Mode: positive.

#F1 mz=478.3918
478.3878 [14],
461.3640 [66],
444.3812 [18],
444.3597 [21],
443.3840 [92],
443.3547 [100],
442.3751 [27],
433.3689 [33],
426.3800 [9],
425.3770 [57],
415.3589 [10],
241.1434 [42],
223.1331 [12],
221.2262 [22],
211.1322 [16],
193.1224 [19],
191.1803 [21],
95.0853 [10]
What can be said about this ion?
Tentative composition C29H52NO4+. Observed at 700 s.
Peak assignments: 478.3878: C29H52NO4+ (precursor); 461.3640: C29H49O4+ (loss of NH3); 443.3547: C29H47O3+ (loss of H2O + NH3); 433.3689: C28H49O3+ (loss of CH3NO); 415.3589: C28H47O2+ (loss of CH5NO2); 241.1434: C13H21O4+; 223.1331: C13H19O3+; 221.2262: C16H29+; 193.1224: C12H17O2+; 191.1803: C14H23+; 95.0853: C7H11+

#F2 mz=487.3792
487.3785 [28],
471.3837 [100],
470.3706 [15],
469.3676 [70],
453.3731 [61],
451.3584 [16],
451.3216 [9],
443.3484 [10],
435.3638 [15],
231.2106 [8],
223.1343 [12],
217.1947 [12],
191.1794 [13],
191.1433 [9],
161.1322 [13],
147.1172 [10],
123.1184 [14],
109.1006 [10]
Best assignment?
Ion formula C31H51O4+; adduct and structure open. Observed at 721 s.

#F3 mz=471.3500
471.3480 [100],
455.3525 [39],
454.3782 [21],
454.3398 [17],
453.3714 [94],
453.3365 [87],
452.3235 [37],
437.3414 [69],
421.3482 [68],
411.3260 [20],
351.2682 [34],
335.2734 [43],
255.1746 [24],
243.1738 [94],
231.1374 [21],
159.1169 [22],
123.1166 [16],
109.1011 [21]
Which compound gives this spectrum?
Tentative composition C30H47O4+. Observed at 719 s.
Peak assignments: 471.3480: C30H47O4+ (precursor); 453.3365: C30H45O3+ (loss of H2O); 411.3260: C28H43O2+ (loss of C2H4O2); 351.2682: C25H35O+; 335.2734: C25H35+; 255.1746: C18H23O+; 243.1738: C17H23O+; 231.1374: C15H19O2+; 109.1011: C8H13+

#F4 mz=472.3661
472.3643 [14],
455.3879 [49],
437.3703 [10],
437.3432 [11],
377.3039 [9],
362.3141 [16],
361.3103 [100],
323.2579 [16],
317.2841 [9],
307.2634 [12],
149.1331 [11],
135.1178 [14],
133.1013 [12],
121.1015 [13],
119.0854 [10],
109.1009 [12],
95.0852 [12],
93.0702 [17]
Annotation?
By mass alone: 119.0854 C9H11+, 109.1009 C8H13+, 95.0852 C7H11+, 93.0702 C7H9+. No confident formula. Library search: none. Observed at 697 s.

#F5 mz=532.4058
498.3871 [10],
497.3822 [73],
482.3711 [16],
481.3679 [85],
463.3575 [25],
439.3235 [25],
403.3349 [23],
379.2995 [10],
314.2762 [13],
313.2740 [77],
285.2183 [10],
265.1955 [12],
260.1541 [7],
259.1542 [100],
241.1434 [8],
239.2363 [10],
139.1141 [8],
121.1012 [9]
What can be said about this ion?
No confident formula. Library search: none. Observed at 743 s.

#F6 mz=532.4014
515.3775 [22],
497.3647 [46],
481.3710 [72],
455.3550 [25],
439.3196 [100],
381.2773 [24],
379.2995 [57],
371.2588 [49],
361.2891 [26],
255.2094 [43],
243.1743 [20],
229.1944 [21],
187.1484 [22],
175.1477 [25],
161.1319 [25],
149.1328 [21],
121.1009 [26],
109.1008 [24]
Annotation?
Likely formula C32H50O5 ([M+NH4]+, ion C32H54NO5+). Observed at 710 s.
Peak assignments: 515.3775: C32H51O5+ (loss of NH3); 497.3647: C32H49O4+ (loss of H2O + NH3); 455.3550: C30H47O3+ (loss of C2H7NO2); 439.3196: C29H43O3+ (loss of C3H11NO2); 371.2588: C24H35O3+; 243.1743: C17H23O+; 229.1944: C17H25+; 187.1484: C14H19+; 109.1008: C8H13+

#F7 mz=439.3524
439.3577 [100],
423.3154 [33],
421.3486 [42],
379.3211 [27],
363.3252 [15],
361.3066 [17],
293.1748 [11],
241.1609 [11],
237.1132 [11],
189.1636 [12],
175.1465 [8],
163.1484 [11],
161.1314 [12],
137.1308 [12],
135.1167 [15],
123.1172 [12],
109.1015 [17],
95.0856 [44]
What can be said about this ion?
Tentative composition C25H47N2O4+. Observed at 724 s.
Peak assignments: 439.3577: C25H47N2O4+ (precursor); 379.3211: C24H43O3+ (loss of CH4N2O); 361.3066: C19H41N2O4+ (loss of C6H6); 241.1609: C17H21O+; 237.1132: C13H17O4+; 189.1636: C14H21+; 109.1015: C8H13+; 95.0856: C7H11+

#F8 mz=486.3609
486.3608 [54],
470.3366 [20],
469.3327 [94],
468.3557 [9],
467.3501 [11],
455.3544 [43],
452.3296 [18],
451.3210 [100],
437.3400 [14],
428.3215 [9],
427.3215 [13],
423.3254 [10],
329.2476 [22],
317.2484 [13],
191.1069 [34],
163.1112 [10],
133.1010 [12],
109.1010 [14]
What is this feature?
Likely formula C30H44O4 ([M+NH4]+, ion C30H48NO4+). A better scan would help confirm this. Observed at 713 s.
Peak assignments: 486.3608: C30H48NO4+ (precursor); 469.3327: C30H45O4+ (loss of NH3); 452.3296: C30H44O3+•; 451.3210: C30H43O3+ (loss of H2O + NH3); 427.3215: C28H43O3+ (loss of C2H5NO); 423.3254: C29H43O2+ (loss of CH5NO2); 329.2476: C22H33O2+; 317.2484: C21H33O2+; 191.1069: C12H15O2+; 109.1010: C8H13+

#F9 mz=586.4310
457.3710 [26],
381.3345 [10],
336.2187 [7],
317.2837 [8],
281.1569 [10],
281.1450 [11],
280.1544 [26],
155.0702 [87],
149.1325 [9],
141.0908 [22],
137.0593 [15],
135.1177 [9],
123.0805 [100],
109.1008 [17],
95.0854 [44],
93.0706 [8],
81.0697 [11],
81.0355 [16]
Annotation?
By mass alone: 95.0854 C7H11+, 93.0706 C7H9+, 81.0697 C6H9+. No confident formula. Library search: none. Observed at 703 s.

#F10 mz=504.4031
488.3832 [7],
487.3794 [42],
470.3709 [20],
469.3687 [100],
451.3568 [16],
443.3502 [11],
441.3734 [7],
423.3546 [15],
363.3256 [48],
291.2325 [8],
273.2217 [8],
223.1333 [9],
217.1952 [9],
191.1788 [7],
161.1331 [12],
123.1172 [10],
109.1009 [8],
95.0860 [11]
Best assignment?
Likely formula C31H50O4 ([M+NH4]+, ion C31H54NO4+). Observed at 720 s.
Peak assignments: 487.3794: C31H51O4+ (loss of NH3); 469.3687: C31H49O3+ (loss of H2O + NH3); 451.3568: C31H47O2+ (loss of 2 H2O + NH3); 441.3734: C30H49O2+ (loss of CH5NO2); 363.3256: C24H43O2+; 291.2325: C19H31O2+; 273.2217: C19H29O+; 223.1333: C13H19O3+; 217.1952: C16H25+; 109.1009: C8H13+; 95.0860: C7H11+

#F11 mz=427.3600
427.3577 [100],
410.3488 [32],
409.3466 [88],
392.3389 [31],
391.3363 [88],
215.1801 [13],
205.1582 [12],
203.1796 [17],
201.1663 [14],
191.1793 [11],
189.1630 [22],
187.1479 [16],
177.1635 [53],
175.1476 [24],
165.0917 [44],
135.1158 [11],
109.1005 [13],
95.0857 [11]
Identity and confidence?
Tentative composition C29H47O2+. Observed at 698 s.
Peak assignments: 427.3577: C29H47O2+ (precursor); 409.3466: C29H45O+ (loss of H2O); 391.3363: C29H43+ (loss of 2 H2O); 215.1801: C16H23+; 205.1582: C14H21O+; 203.1796: C15H23+; 191.1793: C14H23+; 187.1479: C14H19+; 177.1635: C13H21+; 165.0917: C10H13O2+; 109.1005: C8H13+; 95.0857: C7H11+

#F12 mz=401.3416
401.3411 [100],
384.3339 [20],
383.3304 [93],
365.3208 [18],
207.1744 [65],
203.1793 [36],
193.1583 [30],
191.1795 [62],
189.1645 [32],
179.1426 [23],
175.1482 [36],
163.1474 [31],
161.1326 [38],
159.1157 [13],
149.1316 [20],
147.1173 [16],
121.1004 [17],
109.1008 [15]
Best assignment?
Likely formula C27H44O2 ([M+H]+, ion C27H45O2+). Observed at 705 s.
Candidates for C27H44O2 [M+H]+, with the chance of each: CC1(C)C(O)CCC2(C)C1CCC1(C)C2CCC2C1(C)CCC1(C)CCC3OC321, p=10%; CC12CCC(=O)C1C1CCC3C4(C)CCC(O)C(C)(C)C4CCC3(C)C1(C)CC2, p=9%; other, p=81%
Peak assignments: 401.3411: C27H45O2+ (precursor); 383.3304: C27H43O+ (loss of H2O); 365.3208: C27H41+ (loss of 2 H2O); 207.1744: C14H23O+; 203.1793: C15H23+; 193.1583: C13H21O+; 191.1795: C14H23+; 189.1645: C14H21+; 179.1426: C12H19O+; 109.1008: C8H13+

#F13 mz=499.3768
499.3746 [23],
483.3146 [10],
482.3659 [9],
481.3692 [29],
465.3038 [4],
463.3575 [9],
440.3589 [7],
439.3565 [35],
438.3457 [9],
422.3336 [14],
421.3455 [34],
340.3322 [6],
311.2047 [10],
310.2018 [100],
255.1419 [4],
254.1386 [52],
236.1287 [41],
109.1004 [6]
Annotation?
Ion formula C32H51O4+; adduct and structure open. A better scan would help confirm this. Some main peaks are unassigned, so the spectrum may be mixed. Observed at 696 s.

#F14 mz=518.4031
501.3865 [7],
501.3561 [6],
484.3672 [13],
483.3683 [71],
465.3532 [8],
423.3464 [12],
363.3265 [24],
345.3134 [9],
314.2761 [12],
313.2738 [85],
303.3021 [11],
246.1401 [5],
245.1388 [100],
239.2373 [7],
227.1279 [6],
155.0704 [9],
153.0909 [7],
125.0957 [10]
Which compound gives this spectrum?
Tentative composition C28H56NO7+. Observed at 714 s.
Peak assignments: 484.3672: C27H50NO6+ (loss of CH6O); 483.3683: C28H51O6+ (loss of H2O + NH3); 423.3464: C26H47O4+ (loss of C2H9NO3); 313.2738: C19H37O3+; 245.1388: C12H21O5+; 239.2373: C16H31O+; 227.1279: C12H19O4+; 155.0704: C8H11O3+; 153.0909: C9H13O2+; 125.0957: C8H13O+

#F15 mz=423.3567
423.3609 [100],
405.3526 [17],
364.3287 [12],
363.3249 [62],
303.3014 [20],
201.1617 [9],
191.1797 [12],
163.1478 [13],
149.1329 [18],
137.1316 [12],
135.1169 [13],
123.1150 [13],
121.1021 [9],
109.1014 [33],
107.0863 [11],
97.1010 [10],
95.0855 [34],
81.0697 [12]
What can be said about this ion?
By mass alone: 109.1014 C8H13+, 107.0863 C8H11+, 97.1010 C7H13+, 95.0855 C7H11+, 81.0697 C6H9+. Tentative formulas, best first: C25H47N2O3+ (71% of fragment height). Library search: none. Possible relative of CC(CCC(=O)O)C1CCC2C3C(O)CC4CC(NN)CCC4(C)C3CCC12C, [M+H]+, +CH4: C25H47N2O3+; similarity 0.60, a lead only. Observed at 707 s.

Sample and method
Source given for the study: eudicotyledons
MS platform: Maxis II q-TOF
Preparation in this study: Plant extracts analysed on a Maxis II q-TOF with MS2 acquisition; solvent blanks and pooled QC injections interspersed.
Project: Various plant parts
Keywords: Euphorbia, LC-MS
